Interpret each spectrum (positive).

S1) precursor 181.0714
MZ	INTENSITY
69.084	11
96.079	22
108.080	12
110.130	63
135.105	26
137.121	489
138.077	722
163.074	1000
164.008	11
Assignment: Tentative composition C7H9N4O2+. A better scan would help confirm this. Much of the strong signal is not assigned to this ion. Eluted at 8.6 min.

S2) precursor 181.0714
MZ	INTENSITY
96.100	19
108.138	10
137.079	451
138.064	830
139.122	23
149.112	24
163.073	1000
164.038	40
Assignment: Tentative composition C7H9N4O2+. Much of the strong signal is not assigned to this ion. Eluted at 8.6 min.

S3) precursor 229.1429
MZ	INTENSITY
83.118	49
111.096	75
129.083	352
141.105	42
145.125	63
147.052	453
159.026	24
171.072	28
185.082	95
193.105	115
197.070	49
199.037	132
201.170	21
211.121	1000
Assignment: Tentative composition C12H21O4+. A better scan would help confirm this. Much of the strong signal is not assigned to this ion. Eluted at 8.6 min.

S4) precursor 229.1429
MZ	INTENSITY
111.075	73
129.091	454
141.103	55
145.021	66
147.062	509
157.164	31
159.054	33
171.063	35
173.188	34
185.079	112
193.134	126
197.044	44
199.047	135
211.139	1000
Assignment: Tentative composition C12H21O4+. A better scan would help confirm this. Much of the strong signal is not assigned to this ion. Eluted at 8.6 min.

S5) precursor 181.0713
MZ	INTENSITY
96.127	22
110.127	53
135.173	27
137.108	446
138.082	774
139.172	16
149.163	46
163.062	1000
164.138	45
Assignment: Tentative composition C7H9N4O2+. Much of the strong signal is not assigned to this ion. Eluted at 8.7 min.

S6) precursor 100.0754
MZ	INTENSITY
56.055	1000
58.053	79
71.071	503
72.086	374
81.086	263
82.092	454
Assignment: Tentative composition C5H10NO+. Much of the strong signal is not assigned to this ion. Eluted at 8.6 min.

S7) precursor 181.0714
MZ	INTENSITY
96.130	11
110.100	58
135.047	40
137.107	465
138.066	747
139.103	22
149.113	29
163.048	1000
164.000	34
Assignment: Composition C7H9N4O2+; not identified further. A better scan would help confirm this. Much of the strong signal is not assigned to this ion. Eluted at 8.6 min.

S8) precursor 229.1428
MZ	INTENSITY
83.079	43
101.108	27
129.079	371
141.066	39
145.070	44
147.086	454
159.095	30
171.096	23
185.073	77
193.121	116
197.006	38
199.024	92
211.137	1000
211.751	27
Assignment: Tentative composition C12H21O4+. A better scan would help confirm this. Much of the strong signal is not assigned to this ion. Eluted at 8.6 min.

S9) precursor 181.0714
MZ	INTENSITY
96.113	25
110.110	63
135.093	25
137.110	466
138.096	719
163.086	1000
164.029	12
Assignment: Composition C7H9N4O2+; not identified further. A better scan would help confirm this. Much of the strong signal is not assigned to this ion. Eluted at 8.6 min.

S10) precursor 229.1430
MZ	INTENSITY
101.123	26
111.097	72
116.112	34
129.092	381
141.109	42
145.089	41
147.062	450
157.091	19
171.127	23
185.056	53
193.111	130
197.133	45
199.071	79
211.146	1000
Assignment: Composition C12H21O4+; not identified further. A better scan would help confirm this. Much of the strong signal is not assigned to this ion. Eluted at 8.6 min.

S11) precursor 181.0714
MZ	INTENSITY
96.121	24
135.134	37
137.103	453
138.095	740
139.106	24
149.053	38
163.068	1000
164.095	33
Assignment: Tentative composition C7H9N4O2+. A better scan would help confirm this. Much of the strong signal is not assigned to this ion. Eluted at 8.6 min.

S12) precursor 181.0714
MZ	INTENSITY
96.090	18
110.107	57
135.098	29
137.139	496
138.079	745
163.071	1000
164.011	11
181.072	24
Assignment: Composition C7H9N4O2+; not identified further. A better scan would help confirm this. Much of the strong signal is not assigned to this ion. Eluted at 8.6 min.

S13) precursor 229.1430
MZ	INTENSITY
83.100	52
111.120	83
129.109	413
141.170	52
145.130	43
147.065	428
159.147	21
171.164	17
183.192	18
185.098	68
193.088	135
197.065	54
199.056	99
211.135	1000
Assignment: Tentative composition C12H21O4+. A better scan would help confirm this. Eluted at 8.6 min.

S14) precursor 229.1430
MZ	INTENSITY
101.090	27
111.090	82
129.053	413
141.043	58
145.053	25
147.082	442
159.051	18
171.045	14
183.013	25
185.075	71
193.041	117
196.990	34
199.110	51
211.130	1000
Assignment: Tentative composition C12H21O4+. A better scan would help confirm this. Eluted at 8.6 min.

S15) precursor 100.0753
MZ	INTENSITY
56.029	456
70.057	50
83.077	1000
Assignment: Tentative composition C5H10NO+. Much of the strong signal is not assigned to this ion. Eluted at 8.6 min.

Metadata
Sample origin: Homo sapiens
Acquired on: LTQ Orbitrap Velos (Thermo Scientific)
Material: maternal plasma
Dataset: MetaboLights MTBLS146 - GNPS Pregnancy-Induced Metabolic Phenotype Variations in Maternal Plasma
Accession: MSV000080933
